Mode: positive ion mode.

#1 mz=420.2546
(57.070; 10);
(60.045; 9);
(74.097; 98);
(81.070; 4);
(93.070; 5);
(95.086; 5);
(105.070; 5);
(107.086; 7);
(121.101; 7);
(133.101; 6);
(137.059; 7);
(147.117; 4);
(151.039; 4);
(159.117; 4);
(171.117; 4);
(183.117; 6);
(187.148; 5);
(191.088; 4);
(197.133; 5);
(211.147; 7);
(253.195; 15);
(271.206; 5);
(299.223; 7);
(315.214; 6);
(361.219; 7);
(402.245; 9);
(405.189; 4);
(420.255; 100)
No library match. Formula: undetermined. Fragments with one fitting formula: 107.086 C8H11+, 105.070 C8H9+, 95.086 C7H11+, 74.097 C4H12N+. RT = 224 s

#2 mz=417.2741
(57.071; 19) <C4H9+>;
(60.045; 16) <C2H6NO+>;
(71.086; 15) <C5H11+>;
(74.097; 100) <C4H12N+>;
(85.102; 8) <C6H13+>;
(95.086; 10) <C7H11+>;
(107.086; 9) <C8H11+>;
(109.101; 7) <C8H13+>;
(121.101; 9);
(133.101; 12);
(147.117; 9);
(149.024; 13) <C8H5O3+>;
(149.096; 12);
(155.085; 12) <C12H11+>;
(159.117; 14);
(197.132; 17) <C15H17+>;
(199.148; 7) <C15H19+>;
(211.148; 26) <C16H19+>;
(253.195; 63) <C19H25+>;
(254.199; 8);
(271.206; 8) <C19H27O+>;
(299.198; 21);
(316.228; 14) <C20H30NO2+>;
(317.210; 26);
(318.214; 8);
(358.237; 17);
(402.245; 8);
(417.280; 13) <C24H37N2O4+ (precursor)>
Best ion formula, uncertain: C24H37N2O4+. This ion alone may not settle the call. Confidence 0.90. RT = 224 s

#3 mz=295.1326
(74.097; 33);
(81.070; 21) <C6H9+>;
(93.071; 22) <C7H9+>;
(95.086; 23) <C7H11+>;
(105.070; 26) <C8H9+>;
(107.049; 32) <C7H7O+>;
(107.086; 34) <C8H11+>;
(109.101; 22) <C8H13+>;
(113.060; 28) <C6H9O2+>;
(119.086; 24) <C9H11+>;
(121.065; 22) <C8H9O+>;
(121.101; 28);
(131.049; 23) <C9H7O+>;
(131.086; 18);
(133.065; 62) <C9H9O+>;
(135.080; 36) <C9H11O+>;
(137.060; 19) <C8H9O2+>;
(137.096; 22) <C9H13O+>;
(145.101; 28);
(147.081; 25);
(151.075; 26) <C9H11O2+>;
(159.117; 19);
(163.075; 100) <C10H11O2+>;
(171.116; 19);
(195.117; 36) <C15H15+>;
(209.133; 34) <C16H17+>;
(231.138; 25);
(251.179; 68)
Best ion formula, uncertain: C19H19O3+. Confidence 0.60. RT = 225 s

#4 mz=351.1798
(57.071; 9) <C4H9+>;
(74.097; 100);
(81.070; 10) <C6H9+>;
(93.070; 8) <C7H9+>;
(95.086; 11) <C7H11+>;
(105.070; 8) <C8H9+>;
(107.086; 18) <C8H11+>;
(109.102; 9) <C8H13+>;
(119.086; 10) <C9H11+>;
(121.101; 11);
(123.081; 8) <C8H11O+>;
(133.101; 7);
(135.081; 9) <C9H11O+>;
(137.096; 8) <C9H13O+>;
(145.101; 10);
(147.080; 7);
(147.117; 8);
(149.096; 10);
(159.117; 10);
(175.112; 14) <C12H15O+>;
(187.112; 8) <C13H15O+>;
(199.147; 8);
(227.143; 11) <C16H19O+>;
(245.154; 9) <C16H21O2+>;
(287.164; 8) <C18H23O3+>;
(291.159; 23) <C17H23O4+>;
(333.168; 7);
(351.175; 11)
C19H27O6+; most likely C19H26O6 as [M+H]+. No structure assigned. Confidence 0.80. RT = 226 s

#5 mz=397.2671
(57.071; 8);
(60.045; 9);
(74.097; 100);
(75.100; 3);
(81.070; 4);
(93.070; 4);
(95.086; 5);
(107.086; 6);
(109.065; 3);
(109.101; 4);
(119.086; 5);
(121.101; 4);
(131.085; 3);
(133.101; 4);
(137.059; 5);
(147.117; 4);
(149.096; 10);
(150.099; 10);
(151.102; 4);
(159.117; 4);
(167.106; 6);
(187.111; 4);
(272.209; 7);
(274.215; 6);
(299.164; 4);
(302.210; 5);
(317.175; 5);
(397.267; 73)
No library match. Ranked ion formulas (unconfirmed): C25H37N2S+, score 0.12. Fragments with one fitting formula: 119.086 C9H11+, 107.086 C8H11+, 74.097 C4H12N+. RT = 227 s

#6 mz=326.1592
(57.071; 8) <C4H9+>;
(74.097; 100);
(81.071; 5) <C6H9+>;
(95.086; 5) <C7H11+>;
(105.070; 7) <C8H9+>;
(107.086; 11) <C8H11+>;
(131.085; 8);
(133.064; 7) <C9H9O+>;
(133.101; 5);
(135.080; 10) <C9H11O+>;
(137.060; 23) <C8H9O2+>;
(145.065; 8) <C10H9O+>;
(145.101; 7);
(147.080; 10);
(157.100; 5);
(159.117; 6);
(161.059; 9) <C10H9O2+>;
(163.075; 10) <C10H11O2+>;
(175.112; 21) <C12H15O+>;
(185.096; 5) <C13H13O+>;
(187.111; 5);
(203.107; 14) <C13H15O2+>;
(213.128; 6) <C15H17O+>;
(221.116; 12) <C13H17O3+>;
(227.106; 5);
(249.111; 7);
(265.157; 9);
(283.168; 13)
Best ion formula, uncertain: C16H24NO6+. Confidence 0.82. RT = 228 s

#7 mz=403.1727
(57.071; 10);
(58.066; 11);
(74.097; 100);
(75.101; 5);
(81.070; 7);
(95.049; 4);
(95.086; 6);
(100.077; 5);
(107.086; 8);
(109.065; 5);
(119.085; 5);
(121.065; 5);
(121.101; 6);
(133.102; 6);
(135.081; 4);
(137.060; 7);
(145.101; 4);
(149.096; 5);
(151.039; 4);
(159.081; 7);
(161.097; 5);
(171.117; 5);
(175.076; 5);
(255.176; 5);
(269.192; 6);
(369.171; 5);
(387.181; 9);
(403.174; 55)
Best ion formula, uncertain: C20H28NaO7+. This ion alone may not settle the call. Some main peaks are unassigned, so the spectrum may be mixed. RT = 228 s

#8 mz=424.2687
(57.071; 10) <C4H9+>;
(58.066; 2);
(60.045; 1);
(74.097; 100) <C4H12N+>;
(75.100; 4);
(81.070; 1);
(93.070; 1);
(95.049; 1);
(95.086; 2);
(105.070; 1);
(107.085; 2);
(109.065; 2);
(119.086; 1);
(121.101; 2);
(133.101; 1);
(135.080; 1);
(137.059; 1);
(147.080; 4);
(149.095; 1);
(151.075; 1);
(159.117; 2);
(161.096; 1);
(165.091; 1);
(173.132; 1);
(241.196; 1);
(269.189; 2);
(329.211; 1);
(424.270; 15) <C23H38NO6+ (precursor)>
Best ion formula, uncertain: C23H38NO6+. This ion alone may not settle the call. Confidence 0.86. RT = 230 s

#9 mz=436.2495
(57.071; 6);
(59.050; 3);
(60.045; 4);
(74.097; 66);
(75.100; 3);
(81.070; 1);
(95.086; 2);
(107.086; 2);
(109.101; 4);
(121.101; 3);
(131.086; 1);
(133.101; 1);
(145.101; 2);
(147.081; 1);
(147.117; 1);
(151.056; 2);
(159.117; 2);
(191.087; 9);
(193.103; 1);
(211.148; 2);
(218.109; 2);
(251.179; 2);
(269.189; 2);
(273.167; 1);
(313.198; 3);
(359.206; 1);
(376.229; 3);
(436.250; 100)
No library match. Formula: undetermined. Fragments with one fitting formula: 109.101 C8H13+, 74.097 C4H12N+. RT = 230 s

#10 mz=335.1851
(74.097; 100);
(81.070; 20) <C6H9+>;
(93.070; 24) <C7H9+>;
(95.086; 24) <C7H11+>;
(105.070; 19) <C8H9+>;
(107.086; 34) <C8H11+>;
(109.065; 18) <C7H9O+>;
(109.102; 19) <C8H13+>;
(119.086; 20) <C9H11+>;
(121.101; 21);
(123.081; 16) <C8H11O+>;
(131.086; 15);
(133.101; 20);
(135.081; 19) <C9H11O+>;
(145.101; 21);
(147.081; 17);
(149.096; 17);
(157.101; 16);
(159.117; 28);
(161.097; 17) <C11H13O+>;
(167.106; 16) <C10H15O2+>;
(171.117; 18);
(175.112; 15) <C12H15O+>;
(187.112; 18) <C13H15O+>;
(213.128; 16) <C15H17O+>;
(231.138; 18) <C15H19O2+>;
(271.169; 17) <C18H23O2+>;
(335.184; 32) <C19H27O5+ (precursor)>
Ion formula C19H27O5+; adduct and structure open. Confidence 1.00. RT = 234 s

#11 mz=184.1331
(55.055; 4) <C4H7+>;
(55.935; 4);
(56.050; 2);
(81.070; 2);
(83.086; 3) <C6H11+>;
(84.045; 71) <C4H6NO+>;
(85.029; 3) <C4H5O2+>;
(85.048; 3);
(88.022; 2);
(90.948; 2);
(93.070; 1);
(100.112; 3) <C6H14N+>;
(105.935; 2);
(113.964; 2);
(128.951; 3);
(129.070; 4);
(131.086; 4);
(142.077; 2);
(143.086; 4);
(145.101; 4);
(157.101; 5);
(159.080; 3);
(159.117; 5);
(163.940; 2);
(169.101; 1);
(172.051; 2);
(181.951; 2);
(184.133; 100) <C10H18NO2+ (precursor)>
C10H18NO2+; most likely C10H17NO2 as [M+H]+. No structure assigned. Confidence 0.80. RT = 235 s

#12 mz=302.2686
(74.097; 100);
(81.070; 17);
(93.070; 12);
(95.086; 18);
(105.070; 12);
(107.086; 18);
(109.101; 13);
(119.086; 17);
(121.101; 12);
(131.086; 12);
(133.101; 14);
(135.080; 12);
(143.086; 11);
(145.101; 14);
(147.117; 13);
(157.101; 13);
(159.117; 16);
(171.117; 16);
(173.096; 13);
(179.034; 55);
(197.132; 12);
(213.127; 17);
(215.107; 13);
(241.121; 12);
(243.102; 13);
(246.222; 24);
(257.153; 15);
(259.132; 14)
Ion formula C17H36NO3+; adduct and structure open. RT = 238 s

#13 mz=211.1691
(69.071; 14) <C5H9+>;
(71.050; 64) <C4H7O+>;
(79.055; 12) <C6H7+>;
(81.034; 11) <C5H5O+>;
(81.070; 23) <C6H9+>;
(83.050; 12) <C5H7O+>;
(91.055; 10) <C7H7+>;
(93.070; 22) <C7H9+>;
(95.050; 14) <C6H7O+>;
(95.086; 21) <C7H11+>;
(105.070; 36) <C8H9+>;
(107.086; 100) <C8H11+>;
(109.065; 11) <C7H9O+>;
(119.086; 20);
(125.096; 14) <C8H13O+>;
(133.101; 17);
(135.117; 32);
(143.085; 11);
(147.116; 11);
(155.085; 17);
(157.101; 16);
(169.101; 16);
(171.081; 14);
(171.116; 14);
(175.148; 27) <C13H19+>;
(185.132; 13);
(193.122; 10);
(193.159; 15) <C13H21O+>
C13H23O2+; most likely C13H22O2 as [M+H]+. No structure assigned. Confidence 0.87. RT = 239 s.
Possible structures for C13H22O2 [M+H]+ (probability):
  CC(=O)CCC=C(C)CCC(=O)C(C)C (in silico) 0.09
  C=C1CCC(O)C(C)(C)C1CCC(C)=O 0.07
  4-(4-hydroxy-2,6,6-trimethylcyclohexen-1-yl)butan-2-one, CC(=O)CCC1=C(C)CC(O)CC1(C)C 0.04
  not listed 0.80

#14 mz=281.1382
(72.081; 56);
(74.097; 100);
(81.070; 40) <C6H9+>;
(93.070; 35) <C7H9+>;
(95.086; 36) <C7H11+>;
(105.070; 40) <C8H9+>;
(107.086; 47) <C8H11+>;
(119.086; 49) <C9H11+>;
(121.101; 40);
(131.086; 31);
(133.101; 38);
(137.005; 28);
(145.101; 36);
(153.000; 36);
(157.101; 42);
(159.117; 37);
(167.016; 84);
(171.116; 50);
(173.132; 39);
(175.112; 38) <C12H15O+>;
(189.127; 49) <C13H17O+>;
(199.112; 35) <C14H15O+>;
(203.143; 30) <C14H19O+>;
(209.026; 79);
(217.122; 88) <C14H17O2+>;
(219.138; 28) <C14H19O2+>;
(224.073; 45);
(235.131; 32)
C15H21O5+; most likely C15H20O5 as [M+H]+. No structure assigned. Confidence 0.90. RT = 239 s

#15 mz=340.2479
(57.071; 9) <C4H9+>;
(74.097; 100) <C4H12N+>;
(75.100; 4);
(81.070; 4) <C6H9+>;
(83.050; 10) <C5H7O+>;
(95.086; 4) <C7H11+>;
(105.070; 4);
(107.086; 8) <C8H11+>;
(109.101; 4);
(119.086; 5) <C9H11+>;
(120.056; 7);
(121.101; 5);
(123.044; 4);
(137.060; 38) <C8H9O2+>;
(147.080; 4);
(151.039; 5) <C8H7O3+>;
(161.060; 4) <C10H9O2+>;
(167.106; 8) <C10H15O2+>;
(175.076; 8) <C11H11O2+>;
(185.132; 5) <C14H17+>;
(189.091; 6);
(204.113; 7);
(213.128; 5);
(217.122; 4);
(231.138; 8);
(259.132; 4);
(261.147; 4);
(297.148; 4)
Best ion formula, uncertain: C19H34NO4+. Confidence 0.84. RT = 241 s

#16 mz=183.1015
(55.055; 15) <C4H7+>;
(56.943; 15);
(67.055; 32) <C5H7+>;
(69.034; 27) <C4H5O+>;
(71.050; 16) <C4H7O+>;
(72.938; 27);
(81.070; 15) <C6H9+>;
(84.045; 17);
(90.948; 19);
(91.055; 23) <C7H7+>;
(93.070; 32) <C7H9+>;
(95.086; 66) <C7H11+>;
(105.070; 22) <C8H9+>;
(109.101; 46) <C8H13+>;
(113.964; 94);
(119.086; 65) <C9H11+>;
(123.081; 27) <C8H11O+>;
(129.070; 17) <C10H9+>;
(131.974; 35);
(137.096; 100) <C9H13O+>;
(141.958; 14);
(143.085; 16);
(147.080; 26);
(155.086; 15);
(157.101; 21);
(159.969; 22);
(165.091; 100) <C10H13O2+>;
(183.101; 79) <C10H15O3+ (precursor)>
C10H15O3+; most likely C10H14O3 as [M+H]+. No structure assigned. Confidence 0.79. RT = 241 s

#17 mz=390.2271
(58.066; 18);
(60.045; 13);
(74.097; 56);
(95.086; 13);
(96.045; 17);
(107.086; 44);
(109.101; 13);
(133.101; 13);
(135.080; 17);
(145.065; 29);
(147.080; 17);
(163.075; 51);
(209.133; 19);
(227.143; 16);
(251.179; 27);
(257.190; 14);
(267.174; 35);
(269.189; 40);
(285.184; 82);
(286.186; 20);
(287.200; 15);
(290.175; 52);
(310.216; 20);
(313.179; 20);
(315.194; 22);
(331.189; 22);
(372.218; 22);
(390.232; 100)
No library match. Ranked ion formulas (unconfirmed): C22H32NO5+, score 0.90. Under C22H32NO5+: fragments: 372.218 C22H30NO4+, 313.179 C20H25O3+, 310.216 C21H28NO+, 290.175 C17H24NO3+, 285.184 C19H25O2+, 269.189 C19H25O+, 267.174 C19H23O+, 257.190 C18H25O+, 251.179 C19H23+, 227.143 C16H19O+, 209.133 C16H17+, 163.075 C10H11O2+, 145.065 C10H9O+, 135.080 C9H11O+, 109.101 C8H13+, 107.086 C8H11+, 96.045 C5H6NO+, 95.086 C7H11+, 74.097 C4H12N+, 60.045 C2H6NO+, 58.066 C3H8N+. Neutral losses: H2O to 372.218. RT = 241 s

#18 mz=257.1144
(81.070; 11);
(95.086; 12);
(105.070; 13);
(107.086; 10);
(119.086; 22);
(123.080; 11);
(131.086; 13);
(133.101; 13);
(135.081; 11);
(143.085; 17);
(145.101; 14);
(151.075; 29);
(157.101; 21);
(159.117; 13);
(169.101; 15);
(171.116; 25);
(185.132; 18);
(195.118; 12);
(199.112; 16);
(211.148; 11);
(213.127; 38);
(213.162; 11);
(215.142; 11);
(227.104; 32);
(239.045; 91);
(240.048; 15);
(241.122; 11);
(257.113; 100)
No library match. Formula: undetermined. Neutral losses: CH2O to 227.104. Fragments with one fitting formula: 143.085 C11H11+, 135.081 C9H11O+, 123.080 C8H11O+, 119.086 C9H11+, 107.086 C8H11+, 105.070 C8H9+, 95.086 C7H11+, 81.070 C6H9+. RT = 243 s

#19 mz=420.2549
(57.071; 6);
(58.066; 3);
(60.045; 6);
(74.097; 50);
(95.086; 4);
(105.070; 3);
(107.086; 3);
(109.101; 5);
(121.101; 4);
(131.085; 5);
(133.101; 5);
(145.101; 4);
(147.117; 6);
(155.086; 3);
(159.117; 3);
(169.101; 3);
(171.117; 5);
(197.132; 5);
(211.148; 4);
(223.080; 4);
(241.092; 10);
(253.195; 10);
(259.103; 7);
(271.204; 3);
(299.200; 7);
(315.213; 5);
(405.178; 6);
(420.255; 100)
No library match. Formula: undetermined. Fragments with one fitting formula: 169.101 C13H13+, 155.086 C12H11+, 109.101 C8H13+, 107.086 C8H11+, 105.070 C8H9+, 95.086 C7H11+. RT = 245 s

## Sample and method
Source given for the study: environmental samples
Acquired on: Q Exactive HF
Preparation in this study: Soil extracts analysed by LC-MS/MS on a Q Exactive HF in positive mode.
Study design: Non-targeted LC-MS/MS profiling of the soil metabolome from a forest, sampled. The runs are soil samples with blanks and pooled QC; no treatment groups are defined.
Run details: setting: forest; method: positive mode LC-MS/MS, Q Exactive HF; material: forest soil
Dataset: Tuebingen Forest Soil Meta-Metabolome
